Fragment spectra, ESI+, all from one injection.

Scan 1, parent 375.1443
119.086 (42) <C9H11+>, 241.122 (51) <C16H17O2+>, 255.139 (45) <C17H19O2+>, 269.118 (46) <C17H17O3+>, 297.115 (43), 315.124 (52) <C18H19O5+ (C2H4O2 lost)>, 329.172 (43), 357.132 (49), 357.173 (46), 375.145 (100) <C20H23O7+ (precursor)>
Interpretation: Likely formula C20H22O7 ([M+H]+, ion C20H23O7+). It comes off at 6.5 min.

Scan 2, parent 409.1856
93.071 (82) <C7H9+>, 107.086 (80) <C8H11+>, 119.086 (79) <C9H11+>, 215.106 (100), 243.101 (100), 257.117 (80), 271.097 (87), 285.114 (89), 331.117 (91) <C18H19O6+ (C3H10O2 lost)>, 391.181 (89)
Interpretation: Likely formula C21H28O8 ([M+H]+, ion C21H29O8+). It comes off at 6.5 min.

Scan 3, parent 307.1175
159.080 (41) <C11H11O+>, 173.096 (47) <C12H13O+>, 187.112 (40) <C13H15O+>, 201.091 (39) <C13H13O2+>, 229.122 (40), 247.094 (39), 261.148 (41), 289.144 (54), 290.211 (100), 307.122 (57) <C16H19O6+ (precursor)>
Interpretation: Ion formula probably C16H19O6+. It comes off at 6.5 min.

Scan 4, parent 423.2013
81.034 (100) <C5H5O+>, 119.086 (32) <C9H11+>, 139.031 (35), 141.054 (77) <C7H9O3+>, 175.008 (87), 299.128 (43), 317.138 (30) <C18H21O5+>, 327.123 (32) <C19H19O5+ (C3H12O3 lost)>, 345.133 (44), 391.144 (31)
Interpretation: Likely formula C22H30O8 ([M+H]+, ion C22H31O8+). It comes off at 6.5 min.

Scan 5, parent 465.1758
83.050 (32) <C5H7O+>, 93.071 (31) <C7H9+>, 95.050 (38) <C6H7O+>, 107.086 (31) <C8H11+>, 109.066 (35) <C7H9O+>, 123.081 (32), 163.076 (32) <C10H11O2+>, 327.125 (32) <C19H19O5+>, 447.286 (100), 465.174 (37) <C23H29O10+ (precursor)>
Interpretation: Likely formula C23H28O10 ([M+H]+, ion C23H29O10+). It comes off at 6.5 min.

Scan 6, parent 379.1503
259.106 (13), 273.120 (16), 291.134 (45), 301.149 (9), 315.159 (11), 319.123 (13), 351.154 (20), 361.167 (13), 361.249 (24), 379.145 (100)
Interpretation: Not annotated. It comes off at 6.5 min.

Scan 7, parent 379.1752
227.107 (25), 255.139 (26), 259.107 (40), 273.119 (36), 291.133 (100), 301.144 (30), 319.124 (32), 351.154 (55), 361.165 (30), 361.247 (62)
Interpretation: Likely formula C20H26O7 ([M+H]+, ion C20H27O7+). It comes off at 6.5 min.

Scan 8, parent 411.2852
98.097 (5) <C6H12N+>, 107.086 (4) <C8H11+>, 115.039 (4) <C5H7O3+>, 201.112 (4) <C10H17O4+>, 273.112 (4), 333.133 (4), 375.263 (5), 393.275 (38) <C22H37N2O4+ (H2O lost)>, 394.278 (6), 411.285 (100) <C22H39N2O5+ (precursor)>
Interpretation: Ion formula probably C22H39N2O5+. It comes off at 6.6 min.

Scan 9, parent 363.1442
93.071 (46) <C7H9+>, 215.107 (55) <C14H15O2+>, 228.066 (63), 229.122 (61) <C15H17O2+>, 243.100 (50), 257.117 (58) <C16H17O3+>, 285.113 (50) <C17H17O4+ (C2H6O3 lost)>, 303.124 (53) <C17H19O5+ (C2H4O2 lost)>, 317.139 (50) <C18H21O5+ (CH2O2 lost)>, 363.144 (100) <C19H23O7+ (precursor)>
Interpretation: Likely formula C19H22O7 ([M+H]+, ion C19H23O7+). It comes off at 6.6 min.
Ranked candidates for C19H22O7 [M+H]+: Nagilactone C, CC(C)c1oc(=O)cc2c1C(O)C1OC(=O)C3(C)C(O)C4OC4C2(C)C13 (0.11) | CC1C(=O)OC2CC34C5OC(=O)C3(OC3OC(=O)C(C)C34C(C)C5C)C21 (0.04) | other (0.85)

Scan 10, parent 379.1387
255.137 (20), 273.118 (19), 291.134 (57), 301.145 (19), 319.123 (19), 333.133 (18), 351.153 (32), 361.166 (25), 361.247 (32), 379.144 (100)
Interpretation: Losses from the precursor: CH2O2 to 333.133. It comes off at 6.6 min.

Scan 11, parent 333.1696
157.101 (44) <C12H13+>, 199.112 (47) <C14H15O+>, 227.107 (60) <C15H15O2+>, 241.123 (48) <C16H17O2+ (C3H8O3 lost)>, 273.113 (48) <C16H17O4+ (C3H8O lost)>, 287.132 (43), 287.160 (44), 301.900 (97), 315.160 (58) <C19H23O4+ (H2O lost)>, 333.172 (100) <C19H25O5+ (precursor)>
Interpretation: Likely formula C19H24O5 ([M+H]+, ion C19H25O5+). It comes off at 6.6 min.

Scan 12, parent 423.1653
81.034 (100) <C5H5O+>, 95.050 (90) <C6H7O+>, 109.065 (100) <C7H9O+>, 141.055 (90) <C7H9O3+>, 201.091 (89), 243.101 (93), 257.118 (93) <C16H17O3+>, 285.112 (94) <C17H17O4+>, 345.132 (95), 423.165 (98) <C21H27O9+ (precursor)>
Interpretation: Likely formula C21H26O9 ([M+H]+, ion C21H27O9+). It comes off at 6.6 min.

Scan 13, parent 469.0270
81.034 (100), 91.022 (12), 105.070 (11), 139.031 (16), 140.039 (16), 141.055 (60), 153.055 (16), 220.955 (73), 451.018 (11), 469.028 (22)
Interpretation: Losses from the precursor: H2O to 451.018. Low-mass fragments fit 105.070 C8H9+, 81.034 C5H5O+. It comes off at 6.6 min.

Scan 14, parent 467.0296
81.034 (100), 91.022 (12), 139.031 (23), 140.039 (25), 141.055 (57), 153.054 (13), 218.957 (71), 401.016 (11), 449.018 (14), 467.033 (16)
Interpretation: Low-mass fragments fit 81.034 C5H5O+. It comes off at 6.6 min.

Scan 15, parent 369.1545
109.065 (36) <C7H9O+>, 138.091 (100), 161.096 (36) <C11H13O+>, 165.091 (50) <C10H13O2+>, 189.091 (31) <C12H13O2+>, 203.106 (33), 231.101 (45) <C14H15O3+>, 245.118 (35) <C15H17O3+>, 273.113 (36) <C16H17O4+ (C2H8O4 lost)>, 291.123 (40) <C16H19O5+ (C2H6O3 lost)>
Interpretation: Likely formula C18H24O8 ([M+H]+, ion C18H25O8+). It comes off at 6.6 min.

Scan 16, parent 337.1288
161.096 (78) <C11H13O+>, 203.107 (65) <C13H15O2+>, 231.101 (100), 231.137 (67), 259.133 (77) <C16H19O3+ (CH2O4 lost)>, 273.149 (65), 277.113 (71), 291.160 (66), 319.156 (92), 337.128 (72) <C17H21O7+ (precursor)>
Interpretation: Likely formula C17H20O7 ([M+H]+, ion C17H21O7+). It comes off at 6.7 min.

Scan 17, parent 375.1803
93.070 (54) <C7H9+>, 105.070 (55) <C8H9+>, 119.086 (50) <C9H11+>, 227.106 (78), 255.099 (54), 269.118 (60) <C17H17O3+>, 297.116 (52), 315.126 (61), 329.173 (58), 375.183 (100) <C21H27O6+ (precursor)>
Interpretation: Likely formula C21H26O6 ([M+H]+, ion C21H27O6+). It comes off at 6.7 min.

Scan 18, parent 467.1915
81.034 (100) <C5H5O+>, 91.022 (11), 105.070 (11) <C8H9+>, 139.031 (26), 140.039 (24), 141.055 (61) <C7H9O3+>, 153.055 (15) <C8H9O3+>, 218.957 (73), 401.013 (9), 449.020 (14)
Interpretation: The ion is C23H31O10+. A better scan would help confirm this. It comes off at 6.7 min.

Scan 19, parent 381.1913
59.050 (100) <C3H7O+>, 201.091 (70) <C13H13O2+>, 215.107 (69) <C14H15O2+>, 229.122 (71) <C15H17O2+>, 243.101 (81), 257.117 (75), 275.128 (68) <C16H19O4+>, 303.123 (84) <C17H19O5+ (C3H10O2 lost)>, 349.130 (61), 363.141 (65)
Interpretation: Likely formula C20H28O7 ([M+H]+, ion C20H29O7+). It comes off at 6.7 min.

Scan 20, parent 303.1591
157.101 (43) <C12H13+>, 169.101 (34) <C13H13+>, 197.133 (34) <C15H17+>, 215.106 (50), 229.122 (36), 243.101 (46), 243.138 (57), 257.154 (56) <C17H21O2+ (CH2O2 lost)>, 285.149 (41) <C18H21O3+ (H2O lost)>, 303.160 (100) <C18H23O4+ (precursor)>
Interpretation: The ion is C18H23O4+. May be an in-source fragment. It comes off at 6.7 min.

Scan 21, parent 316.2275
95.086 (3) <C7H11+>, 107.086 (2) <C8H11+>, 211.112 (2), 212.201 (6) <C13H26NO+>, 214.159 (6) <C15H20N+>, 229.182 (12) <C16H23N+•>, 243.137 (2), 257.117 (3), 271.134 (4), 316.227 (100) <C20H30NO2+ (precursor)>
Interpretation: Ion formula probably C20H30NO2+. It comes off at 6.7 min.

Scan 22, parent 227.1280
107.086 (50) <C8H11+>, 121.101 (57), 123.081 (51), 149.096 (64) <C10H13O+ (C2H6O3 lost)>, 163.112 (49) <C11H15O+ (CH2O2 + H2O lost)>, 167.071 (73) <C9H11O3+ (C3H8O lost)>, 167.107 (54) <C10H15O2+ (C2H4O2 lost)>, 191.107 (65) <C12H15O2+ (2 H2O lost)>, 195.102 (52) <C11H15O3+ (CH4O lost)>, 209.117 (100)
Interpretation: Likely formula C12H18O4 ([M+H]+, ion C12H19O4+). It comes off at 6.8 min.

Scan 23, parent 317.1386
197.096 (40) <C14H13O+>, 211.112 (45) <C15H15O+>, 214.159 (50), 229.122 (45), 229.182 (76), 243.137 (47), 257.120 (55), 271.133 (56) <C17H19O3+ (CH2O2 lost)>, 271.169 (44), 317.140 (100) <C18H21O5+ (precursor)>
Interpretation: The ion is C18H21O5+. It comes off at 6.8 min.

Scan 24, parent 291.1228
157.101 (59) <C12H13+>, 171.117 (53) <C13H15+>, 185.096 (54) <C13H13O+>, 189.091 (47), 203.107 (60) <C13H15O2+ (C3H4O3 lost)>, 217.122 (47), 231.101 (72), 231.137 (51), 245.117 (53), 291.125 (100) <C16H19O5+ (precursor)>
Interpretation: The ion is C16H19O5+. It comes off at 6.8 min.

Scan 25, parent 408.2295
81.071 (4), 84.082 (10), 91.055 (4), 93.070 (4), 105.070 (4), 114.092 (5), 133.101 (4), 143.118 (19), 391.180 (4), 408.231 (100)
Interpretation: Low-mass fragments fit 114.092 C6H12NO+, 105.070 C8H9+, 93.070 C7H9+, 91.055 C7H7+, 84.082 C5H10N+, 81.071 C6H9+. It comes off at 6.8 min.

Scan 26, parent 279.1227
145.101 (58) <C11H13+>, 149.024 (62) <C8H5O3+>, 159.081 (63) <C11H11O+>, 173.096 (73) <C12H13O+>, 191.107 (62) <C12H15O2+ (C3H4O3 lost)>, 201.091 (59) <C13H13O2+ (C2H6O3 lost)>, 219.101 (91), 219.137 (53), 233.117 (57), 279.124 (100) <C15H19O5+ (precursor)>
Interpretation: The ion is C15H19O5+. It comes off at 6.8 min.

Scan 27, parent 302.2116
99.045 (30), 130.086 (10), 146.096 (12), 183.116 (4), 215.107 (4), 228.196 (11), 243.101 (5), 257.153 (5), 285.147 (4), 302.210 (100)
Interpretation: Losses from the precursor: C2H7N to 257.153. Ranked ion formulas (unconfirmed): C19H28NO2+ (74% of fragment height). Top candidate: [M+H]+ of C19H27NO2. Assuming C19H28NO2+: peaks explained: 215.107 C14H15O2+, 146.096 C10H12N+, 130.086 C6H12NO2+, 99.045 C5H7O2+. It comes off at 6.8 min.

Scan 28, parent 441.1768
59.050 (100) <C3H7O+>, 93.070 (32) <C7H9+>, 107.086 (30) <C8H11+>, 117.091 (37) <C6H13O2+>, 119.086 (36) <C9H11+>, 191.107 (29) <C12H15O2+>, 201.091 (30) <C13H13O2+>, 303.123 (31) <C17H19O5+>, 345.135 (30) <C19H21O6+ (C2H8O4 lost)>, 408.232 (64)
Interpretation: Likely formula C21H28O10 ([M+H]+, ion C21H29O10+). A better scan would help confirm this. It comes off at 6.9 min.

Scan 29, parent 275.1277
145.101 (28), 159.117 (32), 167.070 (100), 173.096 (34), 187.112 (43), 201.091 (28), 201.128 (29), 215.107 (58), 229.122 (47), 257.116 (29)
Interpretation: Losses from the precursor: CH2O2 to 229.122, C2H4O2 to 215.107, C2H2O3 to 201.128. Low-mass fragments fit 159.117 C12H15+, 145.101 C11H13+. It comes off at 6.9 min.

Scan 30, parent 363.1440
107.086 (50) <C8H11+>, 171.117 (47) <C13H15+>, 215.107 (67) <C14H15O2+>, 243.102 (48) <C15H15O3+>, 243.138 (50) <C16H19O2+>, 257.117 (65), 285.118 (50), 317.175 (54), 345.170 (88), 363.144 (100) <C19H23O7+ (precursor)>
Interpretation: Likely formula C19H22O7 ([M+H]+, ion C19H23O7+). It comes off at 7.0 min.
Ranked candidates for C19H22O7 [M+H]+: Nagilactone C, CC(C)c1oc(=O)cc2c1C(O)C1OC(=O)C3(C)C(O)C4OC4C2(C)C13 (0.14) | CC1C(=O)OC2CC34C5OC(=O)C3(OC3OC(=O)C(C)C34C(C)C5C)C21 (0.04) | other (0.82)

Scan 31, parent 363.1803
197.096 (49), 215.107 (51) <C14H15O2+>, 257.117 (51), 285.112 (56) <C17H17O4+ (C3H10O2 lost)>, 285.144 (55), 299.164 (57) <C19H23O3+ (CH2O2 + H2O lost)>, 303.123 (64) <C17H19O5+ (C3H8O lost)>, 345.133 (69), 345.170 (81) <C20H25O5+ (H2O lost)>, 363.182 (100) <C20H27O6+ (precursor)>
Interpretation: Likely formula C20H26O6 ([M+H]+, ion C20H27O6+). It comes off at 7.0 min.

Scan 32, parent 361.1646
60.045 (100), 81.071 (28) <C6H9+>, 241.123 (30) <C16H17O2+>, 255.138 (40) <C17H19O2+>, 273.113 (28) <C16H17O4+ (C4H8O2 lost)>, 283.133 (32) <C18H19O3+ (C2H6O3 lost)>, 301.144 (45) <C18H21O4+ (C2H4O2 lost)>, 315.159 (44), 343.154 (43) <C20H23O5+ (H2O lost)>, 361.165 (96) <C20H25O6+ (precursor)>
Interpretation: Likely formula C20H24O6 ([M+H]+, ion C20H25O6+). It comes off at 7.0 min.

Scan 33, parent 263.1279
157.101 (52) <C12H13+>, 161.096 (48) <C11H13O+>, 175.112 (53) <C12H15O+ (C3H4O3 lost)>, 189.090 (53), 203.069 (47), 203.106 (93), 217.122 (65), 244.097 (51), 245.118 (40) <C15H17O3+ (H2O lost)>, 263.129 (100) <C15H19O4+ (precursor)>
Interpretation: The ion is C15H19O4+. It comes off at 7.0 min.

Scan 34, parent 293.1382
101.060 (59) <C5H9O2+>, 159.080 (45) <C11H11O+>, 159.117 (47) <C12H15+>, 173.096 (55) <C12H13O+>, 187.112 (60) <C13H15O+>, 215.107 (58) <C14H15O2+ (C2H6O3 lost)>, 233.116 (75), 247.133 (55), 275.129 (43) <C16H19O4+ (H2O lost)>, 293.140 (100) <C16H21O5+ (precursor)>
Interpretation: The ion is C16H21O5+. It comes off at 7.0 min.

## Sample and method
Listed for the study as a whole: Synechococcus, environmental samples
Mass spectrometer: Q Exactive
Sample metadata: method: Pos mode, MS2
Dataset: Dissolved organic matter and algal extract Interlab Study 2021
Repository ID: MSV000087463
